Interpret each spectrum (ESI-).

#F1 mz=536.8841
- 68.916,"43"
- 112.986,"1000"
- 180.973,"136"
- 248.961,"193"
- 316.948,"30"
Likely inorganic or metal-containing ion. Confidence 0.80.

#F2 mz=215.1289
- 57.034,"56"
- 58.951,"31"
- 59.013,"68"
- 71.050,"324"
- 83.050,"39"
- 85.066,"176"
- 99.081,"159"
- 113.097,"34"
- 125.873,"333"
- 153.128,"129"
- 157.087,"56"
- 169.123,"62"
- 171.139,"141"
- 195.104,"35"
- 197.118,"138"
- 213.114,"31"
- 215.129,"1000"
Composition C11H19O4-; not identified further. Confidence 1.00.
Assigned peaks: 57.034 C3H5O-; 59.013 C2H3O2-; 71.050 C4H7O-; 83.050 C5H7O-; 85.066 C5H9O-; 99.081 C6H11O-; 113.097 C7H13O-; 153.128 C10H17O- loss of CH2O3; 157.087 C8H13O3- loss of C3H6O; 169.123 C10H17O2- loss of CH2O2; 171.139 C10H19O2- loss of CO2; 197.118 C11H17O3- loss of H2O; 215.129 precursor

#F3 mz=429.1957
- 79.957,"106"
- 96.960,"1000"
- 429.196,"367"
Ion C21H33O7S-, likely [M-H]- of C21H34O7S; structure open. Confidence 0.76.
Ranked candidates for C21H34O7S [M-H]-: ptilosteroid C, C=CC1CC(O)C2C3CCC4C(O)C(O)C(OS(=O)(=O)O)CC4(C)C3CCC12C 0.16; Ptilosteroid B, C=CC1C(O)CC2C3CCC4C(O)C(O)C(OS(=O)(=O)O)CC4(C)C3CCC12C 0.15; other 0.69
Assigned peaks: 96.960 HO4S-; 429.196 precursor

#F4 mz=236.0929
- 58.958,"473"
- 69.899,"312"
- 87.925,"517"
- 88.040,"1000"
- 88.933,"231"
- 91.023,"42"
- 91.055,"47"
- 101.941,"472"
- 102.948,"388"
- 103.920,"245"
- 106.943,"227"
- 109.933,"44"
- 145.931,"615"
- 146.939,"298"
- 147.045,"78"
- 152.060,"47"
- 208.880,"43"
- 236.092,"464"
Ion C12H14NO4-, likely [M-H]- of C12H15NO4; structure open. Much of the strong signal is not assigned to this ion.

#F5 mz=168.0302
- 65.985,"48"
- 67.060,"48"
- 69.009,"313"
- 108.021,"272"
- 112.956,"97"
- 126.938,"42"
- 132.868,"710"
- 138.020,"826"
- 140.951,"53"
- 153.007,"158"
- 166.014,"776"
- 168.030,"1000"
Tentatively 2-(hydroxymethyl)-4-nitrophenol, O=[N+]([O-])c1ccc(O)c(CO)c1 (C7H7NO4, [M-H]-).

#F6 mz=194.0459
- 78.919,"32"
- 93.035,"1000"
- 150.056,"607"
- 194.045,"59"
Tentatively Salicyluric acid, O=C(O)CNC(=O)c1ccccc1O (C9H9NO4, [M-H]-). Confidence 0.55.
Ranked candidates for C9H9NO4 [M-H]-: Salicyluric acid, O=C(O)CNC(=O)c1ccccc1O 0.55; other 0.45
Assigned peaks: 93.035 C6H5O-; 150.056 C8H8NO2- loss of CO2; 194.045 precursor

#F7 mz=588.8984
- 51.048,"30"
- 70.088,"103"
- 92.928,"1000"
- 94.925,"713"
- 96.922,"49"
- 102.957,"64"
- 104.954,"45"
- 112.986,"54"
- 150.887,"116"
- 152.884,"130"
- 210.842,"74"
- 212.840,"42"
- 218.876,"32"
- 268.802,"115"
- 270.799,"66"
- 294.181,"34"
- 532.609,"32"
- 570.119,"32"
Likely inorganic or metal-containing ion. Confidence 0.80.

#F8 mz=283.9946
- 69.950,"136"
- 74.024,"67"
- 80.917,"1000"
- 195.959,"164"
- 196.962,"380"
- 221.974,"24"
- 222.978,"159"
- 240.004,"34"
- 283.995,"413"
Likely inorganic or metal-containing ion. Confidence 0.80.

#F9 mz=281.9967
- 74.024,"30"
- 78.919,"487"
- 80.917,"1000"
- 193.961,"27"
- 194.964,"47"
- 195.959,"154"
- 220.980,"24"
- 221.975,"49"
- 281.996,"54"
Likely inorganic or metal-containing ion. Confidence 0.80.

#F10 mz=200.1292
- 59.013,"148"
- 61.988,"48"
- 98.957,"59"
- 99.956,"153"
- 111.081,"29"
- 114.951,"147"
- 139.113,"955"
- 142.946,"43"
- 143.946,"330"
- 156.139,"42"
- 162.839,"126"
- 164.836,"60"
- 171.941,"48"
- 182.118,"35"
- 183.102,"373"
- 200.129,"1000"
Tentatively 10-amino-10-oxodecanoic acid, NC(=O)CCCCCCCCC(=O)O (C10H19NO3, [M-H]-). Confidence 0.63.
Ranked candidates for C10H19NO3 [M-H]-: 10-amino-10-oxodecanoic acid, NC(=O)CCCCCCCCC(=O)O 0.63; other 0.37
Assigned peaks: 59.013 C2H3O2-; 139.113 C9H15O- loss of CH3NO2; 156.139 C9H18NO- loss of CO2; 183.102 C10H15O3- loss of NH3; 200.129 precursor

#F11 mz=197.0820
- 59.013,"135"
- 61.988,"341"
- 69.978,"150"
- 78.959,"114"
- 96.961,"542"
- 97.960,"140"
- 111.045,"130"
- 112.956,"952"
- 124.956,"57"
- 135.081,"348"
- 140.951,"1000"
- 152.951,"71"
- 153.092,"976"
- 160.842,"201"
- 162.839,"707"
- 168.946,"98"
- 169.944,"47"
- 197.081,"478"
Composition C10H13O4-; not identified further. Much of the strong signal is not assigned to this ion.

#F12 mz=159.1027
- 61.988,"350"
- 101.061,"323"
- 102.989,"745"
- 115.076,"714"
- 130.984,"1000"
Tentative composition C8H15O3-. Much of the strong signal is not assigned to this ion.

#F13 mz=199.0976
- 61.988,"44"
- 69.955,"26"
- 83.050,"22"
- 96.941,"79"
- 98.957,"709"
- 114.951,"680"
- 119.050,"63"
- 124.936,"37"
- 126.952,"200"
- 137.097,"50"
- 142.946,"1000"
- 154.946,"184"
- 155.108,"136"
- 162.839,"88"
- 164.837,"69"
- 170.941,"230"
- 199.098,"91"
Tentative composition C10H15O4-. Much of the strong signal is not assigned to this ion.
